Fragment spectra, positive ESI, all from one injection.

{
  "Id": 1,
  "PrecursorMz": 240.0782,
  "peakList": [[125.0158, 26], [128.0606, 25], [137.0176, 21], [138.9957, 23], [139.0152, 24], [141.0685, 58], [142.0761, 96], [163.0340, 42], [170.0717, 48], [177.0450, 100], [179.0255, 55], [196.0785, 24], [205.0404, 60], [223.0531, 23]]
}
Mass differences fit NH3 to 223.0531, H2O + NH3 to 205.0404. Ranked ion formulas (unconfirmed): C12H15ClNO2+ (score 0.52, explains 67%). Top candidate: [M+H]+ of C12H14ClNO2. If C12H15ClNO2+: peaks explained: 223.0531 C12H12ClO2+, 205.0404 C12H10ClO+, 179.0255 C10H8ClO+, 177.0450 C11H10Cl+, 170.0717 C9H13ClN+, 141.0685 C11H9+, 138.9957 C7H4ClO+, 125.0158 C7H6Cl+. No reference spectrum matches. Eluted at 83 s.

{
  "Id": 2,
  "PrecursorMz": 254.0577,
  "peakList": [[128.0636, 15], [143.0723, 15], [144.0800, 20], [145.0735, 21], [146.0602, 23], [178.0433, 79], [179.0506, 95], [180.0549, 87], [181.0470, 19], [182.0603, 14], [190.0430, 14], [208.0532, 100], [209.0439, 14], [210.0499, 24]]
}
Mass differences fit CH2O2 to 208.0532, CH2O2 + H2O to 190.0430. Ranked ion formulas (unconfirmed): C11H13NO4P+ (score 0.55, explains 75%); C12H13ClNO3+ (score 0.15, explains 80%). Top candidate: [M+H]+ of C11H12NO4P. If C11H13NO4P+: fragments: 146.0602 C9H8NO+, 144.0800 C10H10N+. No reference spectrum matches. Eluted at 89 s.

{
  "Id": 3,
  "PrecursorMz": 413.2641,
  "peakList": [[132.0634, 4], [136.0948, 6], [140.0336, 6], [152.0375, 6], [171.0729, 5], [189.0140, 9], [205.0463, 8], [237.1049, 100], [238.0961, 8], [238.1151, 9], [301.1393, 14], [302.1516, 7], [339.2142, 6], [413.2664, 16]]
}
Small ions: 136.0948 C5H14NO3+. Ranked ion formulas (unconfirmed): C21H37N2O6+ (score 0.21, explains 82%). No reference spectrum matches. Eluted at 66 s.

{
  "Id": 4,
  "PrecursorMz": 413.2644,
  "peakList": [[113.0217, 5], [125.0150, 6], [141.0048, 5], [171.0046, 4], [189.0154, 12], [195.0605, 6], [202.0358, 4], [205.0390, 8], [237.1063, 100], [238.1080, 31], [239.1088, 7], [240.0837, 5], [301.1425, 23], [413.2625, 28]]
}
Ion formula C24H38NaO4+; adduct and structure open. This ion alone may not settle the call. Some main peaks are unassigned, so the spectrum may be mixed. Eluted at 34 s.

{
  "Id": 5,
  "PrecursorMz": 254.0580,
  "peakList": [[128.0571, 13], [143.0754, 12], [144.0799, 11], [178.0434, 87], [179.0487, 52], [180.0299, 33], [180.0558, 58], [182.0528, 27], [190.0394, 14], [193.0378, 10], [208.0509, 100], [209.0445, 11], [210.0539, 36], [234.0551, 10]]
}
Mass differences fit CH2O2 to 208.0509, C2H2O3 to 180.0558. Formula: undetermined. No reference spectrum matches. Eluted at 114 s.

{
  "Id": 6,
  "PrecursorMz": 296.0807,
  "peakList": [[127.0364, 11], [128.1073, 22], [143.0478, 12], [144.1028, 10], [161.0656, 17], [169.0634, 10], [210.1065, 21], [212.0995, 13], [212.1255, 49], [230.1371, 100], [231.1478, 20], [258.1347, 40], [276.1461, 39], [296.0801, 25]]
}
Tentative composition C11H14N5O3S+. This ion alone may not settle the call. Some main peaks are unassigned, so the spectrum may be mixed. Eluted at 22 s.

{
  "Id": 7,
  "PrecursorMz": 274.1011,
  "peakList": [[108.0436, 13, "C6H6NO+"], [110.0572, 8], [125.0718, 62, "C6H9N2O+"], [126.0743, 8], [128.0654, 8], [153.0708, 17], [165.0261, 10], [171.0229, 12], [171.0742, 100, "C7H11N2O3+"], [182.0464, 9, "C8H8NO4+ loss of C2H8N2O2"], [191.0253, 13], [193.0231, 13, "C8H5N2O4+ loss of C2H11NO2"], [210.0902, 12], [219.0177, 9]]
}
Tentative composition C10H16N3O6+. Estimated probability 0.56. Eluted at 48 s.

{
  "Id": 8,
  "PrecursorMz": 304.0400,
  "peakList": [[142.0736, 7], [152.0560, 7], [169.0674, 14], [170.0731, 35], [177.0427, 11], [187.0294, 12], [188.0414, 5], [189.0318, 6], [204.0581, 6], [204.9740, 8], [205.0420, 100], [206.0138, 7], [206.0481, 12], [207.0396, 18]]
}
Reads as calcium adduct ion (CaC17H12O3+). Estimated probability 0.53. Eluted at 45 s.

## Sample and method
Source given for the study: animalia
Mass spectrometer: maXis
Preparation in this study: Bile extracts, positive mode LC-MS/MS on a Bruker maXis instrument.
Material: bile
Method: positive mode LC-MS/MS, maXis
Data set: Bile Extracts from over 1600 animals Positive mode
Tags: Bile Acids, Animals, Bile Salts
Accession: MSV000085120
